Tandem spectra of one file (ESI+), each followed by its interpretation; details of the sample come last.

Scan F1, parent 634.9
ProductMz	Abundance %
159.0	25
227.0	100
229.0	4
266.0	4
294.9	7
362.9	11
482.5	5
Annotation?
Reads as inorganic or metal-containing ion. (p = 0.80). RT 12.7 min.

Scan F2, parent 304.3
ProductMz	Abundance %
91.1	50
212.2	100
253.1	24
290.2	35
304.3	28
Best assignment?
Ion formula probably C21H38N+. This scan alone may not settle the call. (p = 0.62). RT 12.7 min.

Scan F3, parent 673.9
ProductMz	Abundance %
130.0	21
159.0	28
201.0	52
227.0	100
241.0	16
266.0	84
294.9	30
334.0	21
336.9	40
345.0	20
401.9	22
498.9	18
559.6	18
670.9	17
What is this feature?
Reads as inorganic or metal-containing ion. (p = 0.65). RT 12.0 min.

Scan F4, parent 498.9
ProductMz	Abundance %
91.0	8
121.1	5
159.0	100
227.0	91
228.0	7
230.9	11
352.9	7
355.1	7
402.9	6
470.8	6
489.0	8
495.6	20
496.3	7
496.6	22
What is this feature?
Reads as inorganic or metal-containing ion. (p = 0.65). RT 11.6 min.

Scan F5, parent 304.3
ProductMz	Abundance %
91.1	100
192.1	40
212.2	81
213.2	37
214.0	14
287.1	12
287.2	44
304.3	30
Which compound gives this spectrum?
Ion formula probably C21H38N+. This scan alone may not settle the call. RT 11.7 min.

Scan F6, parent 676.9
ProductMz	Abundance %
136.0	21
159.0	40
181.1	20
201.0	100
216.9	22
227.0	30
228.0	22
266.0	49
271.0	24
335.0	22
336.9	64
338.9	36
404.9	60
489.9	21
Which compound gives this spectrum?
Reads as inorganic or metal-containing ion. (p = 0.65). RT 11.9 min.

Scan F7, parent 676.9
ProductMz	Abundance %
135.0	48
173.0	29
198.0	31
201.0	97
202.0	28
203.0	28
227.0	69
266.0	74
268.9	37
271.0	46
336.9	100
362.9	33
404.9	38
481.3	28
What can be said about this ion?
Reads as inorganic or metal-containing ion. (p = 0.65). RT 12.5 min.

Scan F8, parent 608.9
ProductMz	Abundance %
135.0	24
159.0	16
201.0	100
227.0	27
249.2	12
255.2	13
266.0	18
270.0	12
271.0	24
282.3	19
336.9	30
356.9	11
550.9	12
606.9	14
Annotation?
Reads as inorganic or metal-containing ion. (p = 0.65). RT 11.7 min.

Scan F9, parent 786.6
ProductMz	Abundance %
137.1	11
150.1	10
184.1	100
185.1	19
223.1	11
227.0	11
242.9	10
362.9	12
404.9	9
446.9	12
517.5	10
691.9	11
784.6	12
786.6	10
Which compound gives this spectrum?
Ion formula probably C44H85NO8P+. (p = 0.58). RT 11.6 min.

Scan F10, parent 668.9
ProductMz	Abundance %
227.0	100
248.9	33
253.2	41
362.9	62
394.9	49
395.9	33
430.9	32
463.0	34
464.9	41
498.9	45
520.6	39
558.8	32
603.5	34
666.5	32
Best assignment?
Reads as inorganic or metal-containing ion. (p = 0.65). RT 12.1 min.

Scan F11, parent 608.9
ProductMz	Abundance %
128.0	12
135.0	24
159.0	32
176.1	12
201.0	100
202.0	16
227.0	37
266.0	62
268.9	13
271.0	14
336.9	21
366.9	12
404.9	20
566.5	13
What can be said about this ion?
Reads as inorganic or metal-containing ion. (p = 0.65). RT 12.2 min.

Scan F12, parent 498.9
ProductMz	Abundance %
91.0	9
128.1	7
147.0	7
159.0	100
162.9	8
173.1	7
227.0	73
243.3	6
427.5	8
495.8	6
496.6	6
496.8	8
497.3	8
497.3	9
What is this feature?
Reads as inorganic or metal-containing ion. This scan alone may not settle the call. (p = 0.67). RT 12.2 min.

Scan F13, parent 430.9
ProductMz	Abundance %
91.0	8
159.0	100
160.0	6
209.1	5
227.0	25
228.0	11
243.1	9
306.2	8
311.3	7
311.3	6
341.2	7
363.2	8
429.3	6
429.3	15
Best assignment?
Reads as inorganic or metal-containing ion. (p = 0.80). RT 11.7 min.

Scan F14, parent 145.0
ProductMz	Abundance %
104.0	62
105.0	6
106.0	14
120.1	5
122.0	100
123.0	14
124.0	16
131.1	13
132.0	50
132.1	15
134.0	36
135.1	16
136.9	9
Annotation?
Reads as inorganic or metal-containing ion. (p = 0.80). RT 11.9 min.

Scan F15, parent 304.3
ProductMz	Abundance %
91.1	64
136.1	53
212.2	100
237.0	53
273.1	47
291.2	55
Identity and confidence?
Ion formula probably C21H38N+. RT 12.3 min.

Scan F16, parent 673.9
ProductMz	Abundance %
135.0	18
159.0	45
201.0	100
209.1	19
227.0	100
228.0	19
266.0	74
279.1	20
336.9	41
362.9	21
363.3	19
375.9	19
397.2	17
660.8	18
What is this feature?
Reads as inorganic or metal-containing ion. (p = 0.65). RT 12.7 min.

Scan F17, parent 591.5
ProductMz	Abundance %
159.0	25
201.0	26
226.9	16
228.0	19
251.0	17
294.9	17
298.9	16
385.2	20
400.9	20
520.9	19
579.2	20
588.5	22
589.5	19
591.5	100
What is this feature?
Reads as inorganic or metal-containing ion. (p = 0.65). RT 12.6 min.

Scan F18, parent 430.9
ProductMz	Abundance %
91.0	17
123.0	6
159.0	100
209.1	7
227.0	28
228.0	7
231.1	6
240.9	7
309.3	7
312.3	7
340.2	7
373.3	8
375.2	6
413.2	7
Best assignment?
Reads as inorganic or metal-containing ion. This scan alone may not settle the call. (p = 0.71). RT 12.7 min.

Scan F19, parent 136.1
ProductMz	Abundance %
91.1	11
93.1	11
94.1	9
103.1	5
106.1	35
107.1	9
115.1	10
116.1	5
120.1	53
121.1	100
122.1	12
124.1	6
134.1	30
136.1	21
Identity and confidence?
Ion formula C9H14N+; adduct and structure open. RT 12.5 min.

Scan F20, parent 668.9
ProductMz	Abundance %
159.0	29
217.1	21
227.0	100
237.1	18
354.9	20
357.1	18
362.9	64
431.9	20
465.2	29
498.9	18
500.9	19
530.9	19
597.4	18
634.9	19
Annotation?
Reads as inorganic or metal-containing ion. (p = 0.65). RT 12.6 min.

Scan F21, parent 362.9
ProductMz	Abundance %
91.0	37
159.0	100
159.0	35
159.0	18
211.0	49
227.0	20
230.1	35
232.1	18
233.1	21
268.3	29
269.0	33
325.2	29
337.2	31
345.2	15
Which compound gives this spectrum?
Reads as inorganic or metal-containing ion. This scan alone may not settle the call. (p = 0.71). RT 12.7 min.

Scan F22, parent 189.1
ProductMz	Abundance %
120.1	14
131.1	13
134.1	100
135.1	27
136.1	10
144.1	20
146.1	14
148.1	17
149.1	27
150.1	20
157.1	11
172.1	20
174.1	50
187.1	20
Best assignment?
Ion formula probably C12H17N2+. This scan alone may not settle the call. RT 12.3 min.

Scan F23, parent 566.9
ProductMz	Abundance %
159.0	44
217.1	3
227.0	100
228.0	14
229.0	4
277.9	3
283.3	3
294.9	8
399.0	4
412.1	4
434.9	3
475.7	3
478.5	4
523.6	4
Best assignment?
Probably not a sample metabolite as such: salt cluster ion, C8O8F12Na5+. (p = 0.86). RT 12.6 min.

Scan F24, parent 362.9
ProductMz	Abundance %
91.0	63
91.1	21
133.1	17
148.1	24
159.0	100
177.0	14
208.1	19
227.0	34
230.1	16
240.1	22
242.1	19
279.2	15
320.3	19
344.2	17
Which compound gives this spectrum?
Reads as inorganic or metal-containing ion. This scan alone may not settle the call. (p = 0.75). RT 12.2 min.

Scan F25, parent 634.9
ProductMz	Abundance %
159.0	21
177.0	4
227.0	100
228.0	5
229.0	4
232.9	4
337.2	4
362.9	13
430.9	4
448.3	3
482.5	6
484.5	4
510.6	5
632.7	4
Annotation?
Reads as inorganic or metal-containing ion. (p = 0.65). RT 11.6 min.

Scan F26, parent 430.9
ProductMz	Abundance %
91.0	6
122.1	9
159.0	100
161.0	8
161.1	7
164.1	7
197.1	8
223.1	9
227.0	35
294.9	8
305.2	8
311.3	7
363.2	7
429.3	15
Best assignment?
Reads as inorganic or metal-containing ion. (p = 0.80). RT 12.2 min.

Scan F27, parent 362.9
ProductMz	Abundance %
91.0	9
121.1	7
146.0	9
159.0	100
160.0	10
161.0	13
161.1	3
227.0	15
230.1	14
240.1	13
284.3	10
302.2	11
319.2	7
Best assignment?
Reads as inorganic or metal-containing ion. (p = 0.80). RT 11.7 min.

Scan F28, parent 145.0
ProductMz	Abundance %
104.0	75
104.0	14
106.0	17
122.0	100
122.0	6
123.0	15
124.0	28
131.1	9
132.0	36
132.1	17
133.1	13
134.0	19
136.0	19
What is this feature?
Reads as inorganic or metal-containing ion. This scan alone may not settle the call. (p = 0.75). RT 12.5 min.

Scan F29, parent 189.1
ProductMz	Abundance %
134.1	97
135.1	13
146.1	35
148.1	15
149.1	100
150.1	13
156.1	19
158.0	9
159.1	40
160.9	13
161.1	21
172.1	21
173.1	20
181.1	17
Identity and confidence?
Ion formula C12H17N2+; adduct and structure open. This scan alone may not settle the call. RT 11.7 min.

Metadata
Organism or sample type: Homo sapiens
MS platform: maXis
Study design: Longitudinal sputum samples from cystic fibrosis patients were profiled by untargeted LC-MS/MS to see how the sputum metabolome changes through pulmonary exacerbation, treatment and stable periods. The design also examines patient-to-patient variation, including one patient followed over several exacerbations.
Method: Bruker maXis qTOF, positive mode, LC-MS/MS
Clinical group: cystic fibrosis
Extract: ethyl acetate then methanol
Material: sputum
Study: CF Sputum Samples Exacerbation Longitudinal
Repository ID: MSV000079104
